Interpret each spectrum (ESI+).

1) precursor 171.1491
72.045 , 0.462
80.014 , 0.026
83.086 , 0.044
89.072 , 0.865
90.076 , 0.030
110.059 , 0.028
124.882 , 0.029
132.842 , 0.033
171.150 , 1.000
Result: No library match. No formula scored well. Low-mass fragments fit 89.072 C3H9N2O+, 83.086 C6H11+, 72.045 C3H6NO+. Retention time: 2362 s.

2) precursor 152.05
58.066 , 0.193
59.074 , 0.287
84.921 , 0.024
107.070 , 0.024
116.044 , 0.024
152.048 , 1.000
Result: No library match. No formula scored well. Low-mass fragments fit 107.070 C4H11O3+, 58.066 C3H8N+. Retention time: 2351 s.

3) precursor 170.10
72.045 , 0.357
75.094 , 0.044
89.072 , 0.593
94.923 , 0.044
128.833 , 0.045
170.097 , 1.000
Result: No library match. No formula scored well. Low-mass fragments fit 89.072 C3H9N2O+. Retention time: 2354 s.

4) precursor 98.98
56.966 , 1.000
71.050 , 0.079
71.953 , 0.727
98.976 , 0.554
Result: Reads as inorganic or metal-containing ion. Confidence 0.80. Retention time: 2351 s.

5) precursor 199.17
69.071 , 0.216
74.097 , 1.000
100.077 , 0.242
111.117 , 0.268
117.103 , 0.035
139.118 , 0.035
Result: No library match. No formula scored well. Low-mass fragments fit 111.117 C8H15+, 69.071 C5H9+. Retention time: 2382 s.

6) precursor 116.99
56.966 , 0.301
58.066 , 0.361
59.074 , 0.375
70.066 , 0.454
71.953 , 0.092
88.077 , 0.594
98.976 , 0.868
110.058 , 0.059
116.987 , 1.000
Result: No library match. No formula scored well. Retention time: 2374 s.

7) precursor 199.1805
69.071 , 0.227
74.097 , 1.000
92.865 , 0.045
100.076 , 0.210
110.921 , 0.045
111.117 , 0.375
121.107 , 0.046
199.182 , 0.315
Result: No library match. No formula scored well. Low-mass fragments fit 111.117 C8H15+, 100.076 C5H10NO+, 74.097 C4H12N+, 69.071 C5H9+. Retention time: 2356 s.

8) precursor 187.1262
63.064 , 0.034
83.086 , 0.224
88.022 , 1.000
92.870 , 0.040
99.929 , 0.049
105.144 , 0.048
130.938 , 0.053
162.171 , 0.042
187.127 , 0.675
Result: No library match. No formula scored well. Low-mass fragments fit 83.086 C6H11+. Retention time: 2348 s.

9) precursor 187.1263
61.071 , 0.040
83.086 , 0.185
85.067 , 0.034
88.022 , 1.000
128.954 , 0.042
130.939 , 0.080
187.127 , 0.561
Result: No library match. No formula scored well. Low-mass fragments fit 83.086 C6H11+. Retention time: 2359 s.

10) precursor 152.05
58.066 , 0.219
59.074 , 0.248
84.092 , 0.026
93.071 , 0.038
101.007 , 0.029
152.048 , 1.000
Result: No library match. No formula scored well. Low-mass fragments fit 58.066 C3H8N+. Retention time: 2372 s.

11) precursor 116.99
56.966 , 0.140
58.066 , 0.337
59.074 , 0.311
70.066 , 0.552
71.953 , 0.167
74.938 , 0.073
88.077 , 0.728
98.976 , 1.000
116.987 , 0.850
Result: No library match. No formula scored well. Retention time: 2353 s.

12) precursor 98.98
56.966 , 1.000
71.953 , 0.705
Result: Reads as inorganic or metal-containing ion. Confidence 0.80. Retention time: 2362 s.

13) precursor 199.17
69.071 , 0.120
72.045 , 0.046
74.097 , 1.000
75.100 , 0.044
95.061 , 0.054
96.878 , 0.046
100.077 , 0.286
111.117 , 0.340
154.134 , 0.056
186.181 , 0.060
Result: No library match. No formula scored well. Low-mass fragments fit 154.134 C8H16N3+, 111.117 C8H15+, 69.071 C5H9+. Retention time: 2360 s.

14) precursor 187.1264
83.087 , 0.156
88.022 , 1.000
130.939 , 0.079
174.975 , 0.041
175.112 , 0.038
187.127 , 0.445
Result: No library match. No formula scored well. Low-mass fragments fit 83.087 C6H11+. Retention time: 2370 s.

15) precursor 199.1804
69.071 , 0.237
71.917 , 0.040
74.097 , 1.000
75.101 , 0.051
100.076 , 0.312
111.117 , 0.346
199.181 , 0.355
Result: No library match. No formula scored well. Low-mass fragments fit 111.117 C8H15+, 100.076 C5H10NO+, 74.097 C4H12N+, 69.071 C5H9+. Retention time: 2345 s.

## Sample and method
Organism: Burkholderia_sp
Acquired on: Q Exactive
Preparation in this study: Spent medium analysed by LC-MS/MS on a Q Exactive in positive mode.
Method: Q Exactive, positive mode, LC-MS/MS
Material: spent medium
Treatment: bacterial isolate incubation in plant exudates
Strain: URHA0054
Study: Avena isolates exudates uptake
